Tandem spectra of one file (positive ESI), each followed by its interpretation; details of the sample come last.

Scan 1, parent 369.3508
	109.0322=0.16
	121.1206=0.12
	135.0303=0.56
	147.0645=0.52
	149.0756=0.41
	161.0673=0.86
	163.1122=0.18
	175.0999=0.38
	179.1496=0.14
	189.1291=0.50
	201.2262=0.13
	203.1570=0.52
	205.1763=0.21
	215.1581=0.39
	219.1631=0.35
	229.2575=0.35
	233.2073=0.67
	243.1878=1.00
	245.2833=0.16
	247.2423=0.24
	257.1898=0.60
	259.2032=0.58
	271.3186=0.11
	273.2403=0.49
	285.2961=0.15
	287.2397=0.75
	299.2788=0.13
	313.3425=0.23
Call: Composition C27H45+; not identified further. A better scan would help confirm this. Some main peaks are unassigned, so the spectrum may be mixed. RT = 29.1 min

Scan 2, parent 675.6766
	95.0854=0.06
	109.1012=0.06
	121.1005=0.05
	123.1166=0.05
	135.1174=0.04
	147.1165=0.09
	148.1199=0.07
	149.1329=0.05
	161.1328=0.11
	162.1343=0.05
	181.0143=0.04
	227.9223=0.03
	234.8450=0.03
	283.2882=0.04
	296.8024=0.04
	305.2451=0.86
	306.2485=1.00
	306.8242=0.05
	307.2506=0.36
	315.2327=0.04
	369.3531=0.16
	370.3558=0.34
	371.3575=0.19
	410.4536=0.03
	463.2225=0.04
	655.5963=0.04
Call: Fragments with one fitting formula: 161.1328 C12H17+, 149.1329 C11H17+, 147.1165 C11H15+, 123.1166 C9H15+, 109.1012 C8H13+, 95.0854 C7H11+. RT = 29.1 min

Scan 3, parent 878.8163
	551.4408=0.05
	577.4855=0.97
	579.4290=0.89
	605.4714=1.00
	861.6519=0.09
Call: Ion formula probably C55H108NO6+. Some main peaks are unassigned, so the spectrum may be mixed. RT = 28.7 min

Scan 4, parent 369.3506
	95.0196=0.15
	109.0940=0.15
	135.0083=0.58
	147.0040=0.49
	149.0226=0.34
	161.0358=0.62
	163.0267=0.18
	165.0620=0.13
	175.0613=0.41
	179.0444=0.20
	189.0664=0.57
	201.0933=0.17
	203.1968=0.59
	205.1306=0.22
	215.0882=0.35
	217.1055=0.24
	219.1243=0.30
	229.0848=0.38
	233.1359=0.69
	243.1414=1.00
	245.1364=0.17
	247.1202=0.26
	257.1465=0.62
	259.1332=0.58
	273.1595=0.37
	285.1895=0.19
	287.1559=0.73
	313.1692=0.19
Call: Composition C27H45+; not identified further. A better scan would help confirm this. Some main peaks are unassigned, so the spectrum may be mixed. RT = 28.8 min

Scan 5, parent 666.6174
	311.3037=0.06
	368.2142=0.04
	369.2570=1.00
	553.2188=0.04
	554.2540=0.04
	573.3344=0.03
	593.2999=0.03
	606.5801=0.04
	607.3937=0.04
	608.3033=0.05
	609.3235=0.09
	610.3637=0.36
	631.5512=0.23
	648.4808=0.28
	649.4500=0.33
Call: Ion formula probably C45H80NO2+. A better scan would help confirm this. Some main peaks are unassigned, so the spectrum may be mixed. RT = 28.9 min

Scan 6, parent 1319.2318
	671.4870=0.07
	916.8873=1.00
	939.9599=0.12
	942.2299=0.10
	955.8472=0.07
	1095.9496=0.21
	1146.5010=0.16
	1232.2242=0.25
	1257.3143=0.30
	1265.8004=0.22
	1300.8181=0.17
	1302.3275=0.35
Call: Composition C90H160NO4+; not identified further. This ion alone may not settle the call. RT = 29.0 min

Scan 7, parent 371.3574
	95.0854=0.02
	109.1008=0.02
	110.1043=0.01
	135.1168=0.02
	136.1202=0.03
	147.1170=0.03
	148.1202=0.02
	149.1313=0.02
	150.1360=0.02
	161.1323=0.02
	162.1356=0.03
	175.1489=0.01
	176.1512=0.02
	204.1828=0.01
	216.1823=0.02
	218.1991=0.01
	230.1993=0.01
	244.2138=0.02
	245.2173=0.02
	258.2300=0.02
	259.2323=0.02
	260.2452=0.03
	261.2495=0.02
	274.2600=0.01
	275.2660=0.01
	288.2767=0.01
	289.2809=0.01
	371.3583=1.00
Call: Fragments with one fitting formula: 161.1323 C12H17+, 147.1170 C11H15+, 135.1168 C10H15+, 109.1008 C8H13+, 95.0854 C7H11+. RT = 29.1 min

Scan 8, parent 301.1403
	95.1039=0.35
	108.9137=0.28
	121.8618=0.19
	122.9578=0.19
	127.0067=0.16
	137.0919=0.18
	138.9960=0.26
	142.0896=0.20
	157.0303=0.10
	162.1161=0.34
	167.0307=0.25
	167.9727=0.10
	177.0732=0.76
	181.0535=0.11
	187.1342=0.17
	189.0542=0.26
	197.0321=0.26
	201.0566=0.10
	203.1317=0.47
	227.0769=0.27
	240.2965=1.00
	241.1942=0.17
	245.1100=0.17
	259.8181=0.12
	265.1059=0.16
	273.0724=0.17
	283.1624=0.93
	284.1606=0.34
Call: Ion formula probably C16H22NaO4+. RT = 28.9 min

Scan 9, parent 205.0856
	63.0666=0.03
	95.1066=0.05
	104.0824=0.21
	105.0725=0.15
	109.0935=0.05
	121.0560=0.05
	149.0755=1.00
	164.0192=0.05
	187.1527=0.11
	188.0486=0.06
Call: Composition C12H13O3+; not identified further. A better scan would help confirm this. Some main peaks are unassigned, so the spectrum may be mixed. RT = 28.8 min

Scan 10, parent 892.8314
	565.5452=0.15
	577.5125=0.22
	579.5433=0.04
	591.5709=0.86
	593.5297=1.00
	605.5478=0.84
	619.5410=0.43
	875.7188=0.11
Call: Composition C56H110NO6+; not identified further. RT = 28.8 min

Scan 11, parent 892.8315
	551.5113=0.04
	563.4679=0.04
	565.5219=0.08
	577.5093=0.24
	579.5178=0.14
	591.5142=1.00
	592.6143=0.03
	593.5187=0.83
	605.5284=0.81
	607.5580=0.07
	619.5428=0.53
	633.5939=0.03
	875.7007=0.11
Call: Composition C56H110NO6+; not identified further. A better scan would help confirm this. Some main peaks are unassigned, so the spectrum may be mixed. RT = 28.9 min

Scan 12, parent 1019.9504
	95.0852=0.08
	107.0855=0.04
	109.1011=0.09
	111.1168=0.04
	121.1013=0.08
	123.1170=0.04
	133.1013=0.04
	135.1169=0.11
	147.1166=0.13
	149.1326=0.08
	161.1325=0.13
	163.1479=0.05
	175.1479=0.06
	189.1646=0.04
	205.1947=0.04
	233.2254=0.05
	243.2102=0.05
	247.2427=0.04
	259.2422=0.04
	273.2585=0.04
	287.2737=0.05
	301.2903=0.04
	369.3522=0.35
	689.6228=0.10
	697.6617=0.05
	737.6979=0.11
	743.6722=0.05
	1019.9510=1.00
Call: Ion C72H123O2+, likely [M+H]+ of C72H122O2; structure open. A better scan would help confirm this. RT = 29.0 min.
Ranked candidates for C72H122O2 [M+H]+: 25% CC(C)CCCC(C)C1CCC2C3CC=C4CC(CCCCCCCCC=CCCCCCCCC(=O)OC5CCC6(C)C(=CCC7C6CCC6(C)C(C(C)CCCC(C)C)CCC76)C5)CCC4(C)C3CCC12C; 75% other
Fragment ions: m/z 95.0852 C7H11+; m/z 107.0855 C8H11+; m/z 109.1011 C8H13+; m/z 111.1168 C8H15+; m/z 121.1013 C9H13+; m/z 123.1170 C9H15+; m/z 133.1013 C10H13+; m/z 135.1169 C10H15+; m/z 147.1166 C11H15+; m/z 149.1326 C11H17+; m/z 161.1325 C12H17+; m/z 163.1479 C12H19+; m/z 175.1479 C13H19+; m/z 189.1646 C14H21+; m/z 205.1947 C15H25+; m/z 233.2254 C17H29+; m/z 243.2102 C18H27+; m/z 247.2427 C18H31+; m/z 259.2422 C19H31+; m/z 273.2585 C20H33+; m/z 287.2737 C21H35+; m/z 369.3522 C27H45+; m/z 689.6228 C48H81O2+; m/z 737.6979 C54H89+; m/z 743.6722 C52H87O2+; m/z 1019.9510 C72H123O2+ precursor

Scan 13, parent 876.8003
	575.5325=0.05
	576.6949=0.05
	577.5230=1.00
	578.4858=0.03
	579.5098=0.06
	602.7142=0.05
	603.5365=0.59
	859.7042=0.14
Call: Composition C55H106NO6+; not identified further. RT = 28.8 min

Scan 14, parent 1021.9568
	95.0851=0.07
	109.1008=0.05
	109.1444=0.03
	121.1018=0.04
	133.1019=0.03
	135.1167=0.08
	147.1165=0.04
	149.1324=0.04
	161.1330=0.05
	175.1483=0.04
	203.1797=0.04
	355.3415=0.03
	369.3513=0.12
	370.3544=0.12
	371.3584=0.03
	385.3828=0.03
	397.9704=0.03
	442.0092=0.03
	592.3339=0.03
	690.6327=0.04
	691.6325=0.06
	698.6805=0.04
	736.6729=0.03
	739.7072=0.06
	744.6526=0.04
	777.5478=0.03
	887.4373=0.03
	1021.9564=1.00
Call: Ion formula probably C72H123O2+. What was isolated is the M+2 isotope of that ion. RT = 29.1 min

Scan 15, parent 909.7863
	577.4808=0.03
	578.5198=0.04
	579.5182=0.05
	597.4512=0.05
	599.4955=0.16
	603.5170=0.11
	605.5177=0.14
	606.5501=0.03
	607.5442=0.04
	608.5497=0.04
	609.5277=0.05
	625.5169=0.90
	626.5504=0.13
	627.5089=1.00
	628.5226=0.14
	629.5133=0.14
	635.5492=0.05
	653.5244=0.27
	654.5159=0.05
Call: Composition C57H106NaO6+; not identified further. A better scan would help confirm this. RT = 28.7 min

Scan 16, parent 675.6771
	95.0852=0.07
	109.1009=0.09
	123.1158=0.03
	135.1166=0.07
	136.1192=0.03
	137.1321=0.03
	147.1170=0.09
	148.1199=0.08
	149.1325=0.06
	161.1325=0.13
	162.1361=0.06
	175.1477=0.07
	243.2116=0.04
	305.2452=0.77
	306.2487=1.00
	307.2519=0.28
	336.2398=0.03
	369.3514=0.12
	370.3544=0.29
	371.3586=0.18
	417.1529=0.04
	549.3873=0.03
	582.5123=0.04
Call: Fragments with one fitting formula: 161.1325 C12H17+, 149.1325 C11H17+, 147.1170 C11H15+, 135.1166 C10H15+, 109.1009 C8H13+, 95.0852 C7H11+. RT = 28.9 min

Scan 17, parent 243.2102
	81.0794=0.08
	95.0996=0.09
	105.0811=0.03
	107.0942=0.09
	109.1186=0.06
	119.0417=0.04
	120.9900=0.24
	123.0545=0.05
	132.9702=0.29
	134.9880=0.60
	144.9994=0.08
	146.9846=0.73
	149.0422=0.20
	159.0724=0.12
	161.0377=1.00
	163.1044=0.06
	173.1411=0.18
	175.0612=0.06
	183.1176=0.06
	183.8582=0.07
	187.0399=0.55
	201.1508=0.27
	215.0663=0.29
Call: Composition C18H27+; not identified further. A better scan would help confirm this. Some main peaks are unassigned, so the spectrum may be mixed. RT = 29.1 min

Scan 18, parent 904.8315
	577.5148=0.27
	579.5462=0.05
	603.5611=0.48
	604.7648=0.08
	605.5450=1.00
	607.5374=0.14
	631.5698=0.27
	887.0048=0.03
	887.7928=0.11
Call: Ion formula probably C57H110NO6+. A better scan would help confirm this. RT = 28.9 min

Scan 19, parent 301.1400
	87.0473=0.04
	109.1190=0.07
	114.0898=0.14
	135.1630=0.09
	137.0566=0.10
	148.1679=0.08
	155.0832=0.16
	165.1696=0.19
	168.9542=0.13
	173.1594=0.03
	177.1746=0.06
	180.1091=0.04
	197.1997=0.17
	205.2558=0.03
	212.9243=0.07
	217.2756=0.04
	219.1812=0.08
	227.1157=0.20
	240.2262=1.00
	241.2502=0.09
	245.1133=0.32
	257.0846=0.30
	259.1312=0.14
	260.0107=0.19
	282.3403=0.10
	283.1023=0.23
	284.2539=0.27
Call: Ion formula probably C16H22NaO4+. A better scan would help confirm this. RT = 28.7 min

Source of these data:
Source: Homo sapiens
MS platform: LTQ Velos ETD
Clinical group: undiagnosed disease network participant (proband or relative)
Material: blood plasma
Method: LC-MS/MS lipidomics positive mode
Data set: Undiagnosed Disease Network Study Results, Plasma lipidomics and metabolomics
